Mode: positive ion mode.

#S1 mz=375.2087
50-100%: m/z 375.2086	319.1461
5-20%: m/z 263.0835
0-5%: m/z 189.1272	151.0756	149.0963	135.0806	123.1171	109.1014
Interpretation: Mass differences fit C4H8 to 319.1461. Formula candidates: C24H27N2O2+ (100% of fragment height). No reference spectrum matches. RT = 2413 s

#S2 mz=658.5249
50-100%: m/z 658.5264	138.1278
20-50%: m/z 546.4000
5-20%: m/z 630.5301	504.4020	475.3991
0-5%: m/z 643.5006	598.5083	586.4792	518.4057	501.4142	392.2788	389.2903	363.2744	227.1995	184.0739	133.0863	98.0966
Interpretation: Mass differences fit CO to 630.5301. By mass alone: 138.1278 C9H16N+. Formula candidates: C37H72NO8+ (100% of fragment height). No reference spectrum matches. RT = 2417 s

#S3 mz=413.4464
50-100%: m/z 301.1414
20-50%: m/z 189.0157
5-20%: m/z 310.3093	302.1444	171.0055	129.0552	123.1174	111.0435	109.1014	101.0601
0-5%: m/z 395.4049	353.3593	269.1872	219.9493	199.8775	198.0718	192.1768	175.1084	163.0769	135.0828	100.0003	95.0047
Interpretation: By mass alone: 123.1174 C9H15+, 109.1014 C8H13+. No formula scored well. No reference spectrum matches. RT = 2420 s

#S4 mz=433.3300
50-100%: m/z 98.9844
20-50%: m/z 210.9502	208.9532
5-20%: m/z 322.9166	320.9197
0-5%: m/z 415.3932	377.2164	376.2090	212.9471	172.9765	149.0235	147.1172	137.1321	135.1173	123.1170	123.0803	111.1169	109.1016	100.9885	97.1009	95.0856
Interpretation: Ion formula probably C27H45O4+. This scan alone may not settle the call. Much of the strong signal is not assigned to this ion. RT = 2429 s

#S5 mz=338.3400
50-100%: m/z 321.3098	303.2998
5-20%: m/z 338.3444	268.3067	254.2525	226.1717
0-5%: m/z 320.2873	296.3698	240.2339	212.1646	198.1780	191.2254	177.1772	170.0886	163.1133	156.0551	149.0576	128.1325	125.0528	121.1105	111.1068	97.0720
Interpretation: Composition C22H44NO+; not identified further. This scan alone may not settle the call. RT = 2431 s

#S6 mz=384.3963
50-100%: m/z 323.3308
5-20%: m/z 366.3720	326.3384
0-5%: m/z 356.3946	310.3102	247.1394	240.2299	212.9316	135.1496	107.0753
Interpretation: Formula candidates: C23H50N3O+ (44% of fragment height). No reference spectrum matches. RT = 2435 s

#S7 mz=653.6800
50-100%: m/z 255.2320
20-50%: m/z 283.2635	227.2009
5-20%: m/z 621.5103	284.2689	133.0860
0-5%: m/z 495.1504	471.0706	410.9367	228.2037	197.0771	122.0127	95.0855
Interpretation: Formula candidates: C43H89O3+ (61% of fragment height). Top candidate: [M+H]+ of C43H88O3. If C43H89O3+: fragments: 283.2635 C18H35O2+, 255.2320 C16H31O2+, 227.2009 C14H27O2+. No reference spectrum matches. RT = 2437 s

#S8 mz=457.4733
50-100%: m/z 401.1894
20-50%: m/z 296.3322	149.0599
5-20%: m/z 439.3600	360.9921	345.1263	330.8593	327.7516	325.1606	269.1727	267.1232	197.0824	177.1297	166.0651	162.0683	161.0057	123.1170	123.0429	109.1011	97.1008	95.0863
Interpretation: By mass alone: 123.1170 C9H15+, 109.1011 C8H13+, 97.1008 C7H13+, 95.0863 C7H11+. No formula scored well. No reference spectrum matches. RT = 2438 s

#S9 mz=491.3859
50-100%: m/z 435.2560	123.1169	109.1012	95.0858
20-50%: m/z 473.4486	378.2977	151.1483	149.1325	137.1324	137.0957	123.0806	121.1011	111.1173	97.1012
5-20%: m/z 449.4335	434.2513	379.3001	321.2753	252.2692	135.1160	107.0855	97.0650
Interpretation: By mass alone: 151.1483 C11H19+, 149.1325 C11H17+, 137.1324 C10H17+, 123.1169 C9H15+, 121.1011 C9H13+, 111.1173 C8H15+, 109.1012 C8H13+, 107.0855 C8H11+, 97.1012 C7H13+, 95.0858 C7H11+. No formula scored well. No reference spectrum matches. RT = 2456 s

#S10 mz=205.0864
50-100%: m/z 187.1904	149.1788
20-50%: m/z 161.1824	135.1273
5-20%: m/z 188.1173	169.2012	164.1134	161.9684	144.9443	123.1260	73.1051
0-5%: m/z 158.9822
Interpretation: Composition C12H13O3+; not identified further. This scan alone may not settle the call. Much of the strong signal is not assigned to this ion. RT = 2463 s

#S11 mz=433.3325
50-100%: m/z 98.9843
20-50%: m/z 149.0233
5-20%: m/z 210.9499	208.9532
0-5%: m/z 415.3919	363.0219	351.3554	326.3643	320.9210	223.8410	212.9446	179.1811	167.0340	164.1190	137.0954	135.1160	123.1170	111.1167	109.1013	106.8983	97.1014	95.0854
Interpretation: Ion formula probably C27H45O4+. Much of the strong signal is not assigned to this ion. RT = 2494 s

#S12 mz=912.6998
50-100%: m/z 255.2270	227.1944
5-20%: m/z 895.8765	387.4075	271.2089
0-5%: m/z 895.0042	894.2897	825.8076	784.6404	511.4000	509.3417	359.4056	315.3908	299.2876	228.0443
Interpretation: Composition C48H98NO14+; not identified further. This scan alone may not settle the call. Much of the strong signal is not assigned to this ion. RT = 2500 s

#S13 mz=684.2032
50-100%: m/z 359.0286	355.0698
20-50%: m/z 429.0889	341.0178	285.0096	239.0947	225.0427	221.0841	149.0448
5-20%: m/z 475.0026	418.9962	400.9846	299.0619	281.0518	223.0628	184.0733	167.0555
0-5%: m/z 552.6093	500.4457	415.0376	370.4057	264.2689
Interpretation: Likely siloxane background ion. Confidence 0.95. RT = 2505 s

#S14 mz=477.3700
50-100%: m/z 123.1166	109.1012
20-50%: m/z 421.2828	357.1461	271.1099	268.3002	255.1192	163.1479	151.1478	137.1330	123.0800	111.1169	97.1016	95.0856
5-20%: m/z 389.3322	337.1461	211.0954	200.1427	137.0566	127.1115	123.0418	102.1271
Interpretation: Formula candidates: C28H49N2O4+ (77% of fragment height). If C28H49N2O4+: fragments: 268.3002 C18H38N+, 211.0954 C11H15O4+, 200.1427 C14H18N+, 163.1479 C12H19+, 151.1478 C11H19+, 137.1330 C10H17+, 137.0566 C3H9N2O4+, 127.1115 C8H15O+, 123.1166 C9H15+, 123.0800 C8H11O+, 111.1169 C8H15+, 109.1012 C8H13+, 102.1271 C6H16N+, 97.1016 C7H13+, 95.0856 C7H11+. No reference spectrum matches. RT = 2513 s

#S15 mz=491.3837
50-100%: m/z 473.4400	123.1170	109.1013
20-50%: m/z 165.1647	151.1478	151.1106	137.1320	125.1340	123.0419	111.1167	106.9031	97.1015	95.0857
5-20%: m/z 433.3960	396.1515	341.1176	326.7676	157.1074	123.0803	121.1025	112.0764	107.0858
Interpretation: By mass alone: 165.1647 C12H21+, 123.1170 C9H15+, 121.1025 C9H13+, 112.0764 C6H10NO+, 111.1167 C8H15+, 109.1013 C8H13+, 107.0858 C8H11+, 97.1015 C7H13+, 95.0857 C7H11+. No formula scored well. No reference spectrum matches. RT = 2518 s

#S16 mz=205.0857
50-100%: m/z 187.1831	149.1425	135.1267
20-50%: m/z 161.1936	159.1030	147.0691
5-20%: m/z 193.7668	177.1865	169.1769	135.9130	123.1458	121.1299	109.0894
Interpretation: Composition C12H13O3+; not identified further. This scan alone may not settle the call. Much of the strong signal is not assigned to this ion. RT = 2528 s

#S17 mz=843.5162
50-100%: m/z 505.2327	459.2480	407.2558	385.2739	339.2896	120.9661
5-20%: m/z 487.2224	361.2716	283.0196	195.0029 [C3H9NaO6P+]	184.0734
0-5%: m/z 441.2348	425.2661	265.2522	227.2011	176.9920	135.1172	133.1013	121.1016	119.0858	95.0857	93.0698
Interpretation: C46H77NaO10P+; most likely C46H77O10P as [M+Na]+. No structure assigned. Likely class: Glycerophospholipids. Confidence 0.87. RT = 2547 s

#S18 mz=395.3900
50-100%: m/z 395.3906 [precursor]	323.3422	123.1170 [C9H15+]	109.1013 [C8H13+]
20-50%: m/z 363.3734	339.1951	151.1482 [C11H19+]	149.1325 [C11H17+]	137.1325 [C10H17+]	125.1325 [C9H17+]	125.0960 [C8H13O+]	111.1170 [C8H15+]	97.1013 [C7H13+]	95.0857 [C7H11+]
5-20%: m/z 377.3789 [C26H49O+ (loss of H2O)]	339.2690	191.1794 [C14H23+]	165.1638 [C12H21+]	163.1485 [C12H19+]	135.1167 [C10H15+]	121.1013 [C9H13+]	107.0856 [C8H11+]
Interpretation: C26H51O2+; most likely C26H50O2 as [M+H]+. No structure assigned. Confidence 0.75. RT = 2556 s

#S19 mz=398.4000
50-100%: m/z 380.3883 [C25H50NO+ (loss of H2O)]
20-50%: m/z 398.4018 [precursor]	146.0811
5-20%: m/z 368.3878 [C24H50NO+ (loss of CH2O)]	356.3561	340.3473	338.3792 [C23H48N+ (loss of C2H4O2)]	268.3001 [C18H38N+]	213.0553	97.1014 [C7H13+]
0-5%: m/z 350.3763 [C24H48N+ (loss of CH4O2)]	328.3478	324.3674	298.3137	285.2990	213.0167	182.8127	155.1181	123.1175 [C9H15+]	111.1176 [C8H15+]	111.0793	109.1017
Interpretation: C25H52NO2+; most likely C25H51NO2 as [M+H]+. No structure assigned. Confidence 0.90. RT = 2557 s

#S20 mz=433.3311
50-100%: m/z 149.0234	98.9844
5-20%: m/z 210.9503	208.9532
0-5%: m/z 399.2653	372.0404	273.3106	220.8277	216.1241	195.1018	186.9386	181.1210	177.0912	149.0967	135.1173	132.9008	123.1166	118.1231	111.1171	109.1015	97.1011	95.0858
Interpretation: Ion formula probably C27H45O4+. Much of the strong signal is not assigned to this ion. RT = 2561 s

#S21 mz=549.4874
50-100%: m/z 549.4891 [precursor]
20-50%: m/z 123.1169 [C9H15+]	109.1014 [C8H13+]	95.0858 [C7H11+]
5-20%: m/z 493.2515	437.1887	265.2526 [C18H33O+]	237.2215 [C16H29O+]	211.2054 [C14H27O+]	163.1487 [C12H19+]	151.1484 [C11H19+]	149.1328 [C11H17+]	137.1326 [C10H17+]	135.1171 [C10H15+]	121.1012 [C9H13+]	111.1170 [C8H15+]	107.0857 [C8H11+]	97.1013 [C7H13+]
0-5%: m/z 247.2421 [C18H31+]	239.2356 [C16H31O+]	181.0847 [C10H13O3+]	93.0699 [C7H9+]
Interpretation: C35H65O4+; most likely C35H66O5 as [M+H-H2O]+. No structure assigned. Likely class: Glycerolipids. Confidence 0.89. RT = 2564 s

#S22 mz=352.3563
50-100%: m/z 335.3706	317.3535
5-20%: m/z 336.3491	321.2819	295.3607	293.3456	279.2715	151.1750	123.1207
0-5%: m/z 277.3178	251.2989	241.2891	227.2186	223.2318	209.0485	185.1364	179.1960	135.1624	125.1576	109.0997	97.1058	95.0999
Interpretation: Composition C23H46NO+; not identified further. This scan alone may not settle the call. Much of the strong signal is not assigned to this ion. RT = 2575 s

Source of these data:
Source: Homo sapiens
Acquired on: LTQ Orbitrap Velos
Study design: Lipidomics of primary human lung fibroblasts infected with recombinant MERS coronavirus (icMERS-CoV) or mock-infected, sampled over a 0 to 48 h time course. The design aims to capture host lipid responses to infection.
Treatment: icMERS-CoV infection
Method: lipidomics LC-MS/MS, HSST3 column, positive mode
Time: 24 h
Material: primary lung fibroblasts
Dataset: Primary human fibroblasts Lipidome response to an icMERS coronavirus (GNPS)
